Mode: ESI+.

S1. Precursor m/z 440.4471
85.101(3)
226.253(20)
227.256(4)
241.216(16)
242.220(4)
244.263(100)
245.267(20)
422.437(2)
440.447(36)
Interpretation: Ion C28H58NO2+, likely [M+H]+ of C28H57NO2; structure open. Class: Fatty Acyls. Retention time: 9.4 min.
Peaks: 440.447: C28H58NO2+ precursor | 244.263: C15H34NO+ | 241.216: C15H29O2+ | 226.253: C15H32N+
Ranked candidates for C28H57NO2 [M+H]+: 15% CCCCCCCCCCCCCN(CCO)C(=O)CCCCCCCCCCCC (in silico) | 85% none of these

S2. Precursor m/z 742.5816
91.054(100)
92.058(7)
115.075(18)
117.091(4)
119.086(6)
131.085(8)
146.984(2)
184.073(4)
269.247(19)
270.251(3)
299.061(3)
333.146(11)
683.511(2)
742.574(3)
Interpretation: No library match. Formula: undetermined. Low-mass fragments fit 131.085 C10H11+, 119.086 C9H11+, 91.054 C7H7+. Retention time: 9.4 min.

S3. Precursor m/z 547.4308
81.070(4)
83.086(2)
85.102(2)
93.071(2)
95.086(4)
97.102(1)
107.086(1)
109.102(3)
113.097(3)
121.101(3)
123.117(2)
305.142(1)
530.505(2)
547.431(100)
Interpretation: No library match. Candidate ion formulas, none certain: C29H59N2O7+, score 0.12. Low-mass fragments fit 123.117 C9H15+, 121.101 C9H13+, 113.097 C7H13O+, 109.102 C8H13+, 107.086 C8H11+, 97.102 C7H13+, 95.086 C7H11+, 93.071 C7H9+, 85.102 C6H13+, 83.086 C6H11+, 81.070 C6H9+. Retention time: 9.6 min.

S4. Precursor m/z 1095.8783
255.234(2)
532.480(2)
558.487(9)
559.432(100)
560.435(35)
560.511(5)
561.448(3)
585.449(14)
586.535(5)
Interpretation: Ion formula probably C66H120NaO10+. This ion alone may not settle the call. Much of the strong signal is not assigned to this ion. Retention time: 9.4 min.

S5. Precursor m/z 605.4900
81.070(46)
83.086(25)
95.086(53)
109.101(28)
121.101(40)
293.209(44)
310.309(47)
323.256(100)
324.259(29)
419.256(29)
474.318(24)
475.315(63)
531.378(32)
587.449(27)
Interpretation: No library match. Formula: undetermined. Low-mass fragments fit 121.101 C9H13+, 109.101 C8H13+, 95.086 C7H11+, 83.086 C6H11+, 81.070 C6H9+. Retention time: 9.5 min.

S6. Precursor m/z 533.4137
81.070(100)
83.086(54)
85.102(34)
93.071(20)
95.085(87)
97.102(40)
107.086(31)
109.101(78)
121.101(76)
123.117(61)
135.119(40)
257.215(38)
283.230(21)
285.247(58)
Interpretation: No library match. Formula: undetermined. Low-mass fragments fit 123.117 C9H15+, 121.101 C9H13+, 109.101 C8H13+, 107.086 C8H11+, 97.102 C7H13+, 95.085 C7H11+, 93.071 C7H9+, 85.102 C6H13+, 83.086 C6H11+, 81.070 C6H9+. Retention time: 9.4 min.

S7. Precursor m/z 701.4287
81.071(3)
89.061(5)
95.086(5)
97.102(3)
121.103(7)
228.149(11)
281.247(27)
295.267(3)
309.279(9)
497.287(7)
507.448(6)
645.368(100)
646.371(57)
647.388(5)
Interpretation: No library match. Formula: undetermined. Losses from the precursor: C4H8 to 645.368. Low-mass fragments fit 95.086 C7H11+, 89.061 C4H9O2+. Retention time: 9.6 min.

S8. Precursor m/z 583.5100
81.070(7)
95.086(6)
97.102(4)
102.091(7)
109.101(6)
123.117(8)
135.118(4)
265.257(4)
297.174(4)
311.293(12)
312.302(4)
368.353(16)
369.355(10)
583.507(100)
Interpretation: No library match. Formula: undetermined. Low-mass fragments fit 123.117 C9H15+, 109.101 C8H13+, 97.102 C7H13+, 95.086 C7H11+, 81.070 C6H9+. Retention time: 9.6 min.

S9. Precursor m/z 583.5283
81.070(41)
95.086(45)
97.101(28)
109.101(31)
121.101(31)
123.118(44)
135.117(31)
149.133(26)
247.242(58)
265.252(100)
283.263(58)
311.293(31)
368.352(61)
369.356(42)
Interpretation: Ion formula probably C36H71O5+. Retention time: 9.5 min.
Peaks: 311.293: C20H39O2+ | 283.263: C18H35O2+ | 265.252: C18H33O+ | 247.242: C18H31+ | 149.133: C11H17+ | 135.117: C10H15+ | 121.101: C9H13+ | 109.101: C8H13+ | 97.101: C7H13+ | 95.086: C7H11+ | 81.070: C6H9+

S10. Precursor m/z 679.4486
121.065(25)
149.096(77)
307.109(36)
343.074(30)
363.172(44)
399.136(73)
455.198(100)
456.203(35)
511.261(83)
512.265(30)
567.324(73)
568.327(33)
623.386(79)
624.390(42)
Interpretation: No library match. Formula: undetermined. Losses from the precursor: C4H8 to 623.386. Retention time: 9.6 min.

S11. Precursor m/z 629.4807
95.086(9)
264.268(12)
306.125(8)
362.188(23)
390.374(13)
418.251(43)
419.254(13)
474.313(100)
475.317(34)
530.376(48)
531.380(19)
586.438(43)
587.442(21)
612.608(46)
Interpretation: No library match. Formula: undetermined. Low-mass fragments fit 95.086 C7H11+. Retention time: 9.5 min.

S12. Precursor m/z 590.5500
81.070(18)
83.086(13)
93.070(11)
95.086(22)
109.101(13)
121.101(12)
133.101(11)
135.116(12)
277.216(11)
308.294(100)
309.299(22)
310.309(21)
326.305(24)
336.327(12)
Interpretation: Ion formula probably C38H72NO3+. Retention time: 9.5 min.
Peaks: 336.327: C22H42NO+ | 326.305: C20H40NO2+ | 310.309: C20H40NO+ | 308.294: C20H38NO+ | 277.216: C18H29O2+ | 135.116: C10H15+ | 133.101: C10H13+ | 121.101: C9H13+ | 109.101: C8H13+ | 95.086: C7H11+ | 93.070: C7H9+ | 83.086: C6H11+ | 81.070: C6H9+

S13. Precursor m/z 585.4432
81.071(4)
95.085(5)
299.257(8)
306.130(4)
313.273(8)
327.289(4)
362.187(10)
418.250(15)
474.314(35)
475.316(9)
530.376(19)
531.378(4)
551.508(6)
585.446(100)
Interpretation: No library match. Formula: undetermined. Low-mass fragments fit 95.085 C7H11+, 81.071 C6H9+. Retention time: 9.4 min.

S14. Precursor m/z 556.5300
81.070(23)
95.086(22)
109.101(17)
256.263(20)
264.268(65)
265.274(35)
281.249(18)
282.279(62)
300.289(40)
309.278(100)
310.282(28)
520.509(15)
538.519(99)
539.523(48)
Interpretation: Ion formula probably C34H70NO4+. Retention time: 9.6 min.
Peaks: 538.519: C34H68NO3+ loss of H2O | 520.509: C34H66NO2+ loss of 2 H2O | 300.289: C18H38NO2+ | 282.279: C18H36NO+ | 281.249: C18H33O2+ | 264.268: C18H34N+ | 256.263: C16H34NO+ | 109.101: C8H13+ | 95.086: C7H11+ | 81.070: C6H9+

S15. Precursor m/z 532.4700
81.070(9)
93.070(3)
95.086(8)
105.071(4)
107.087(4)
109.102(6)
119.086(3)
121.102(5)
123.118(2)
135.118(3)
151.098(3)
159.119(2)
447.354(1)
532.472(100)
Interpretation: Tentatively the lipid Cer 32:1;O2 (C32H63NO3, [M+Na]+). This ion alone may not settle the call. Retention time: 9.4 min.
Peaks: 532.472: C32H63NNaO3+ precursor | 151.098: C9H13NO+• | 123.118: C9H15+ | 119.086: C9H11+ | 109.102: C8H13+ | 107.087: C8H11+ | 95.086: C7H11+ | 93.070: C7H9+ | 81.070: C6H9+

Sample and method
The study covers: Homo sapiens, Propionibacterium acnes
Instrument: Q Exactive
Preparation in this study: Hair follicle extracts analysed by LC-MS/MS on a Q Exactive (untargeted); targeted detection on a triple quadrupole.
Dataset: hair follicles propimycin detection
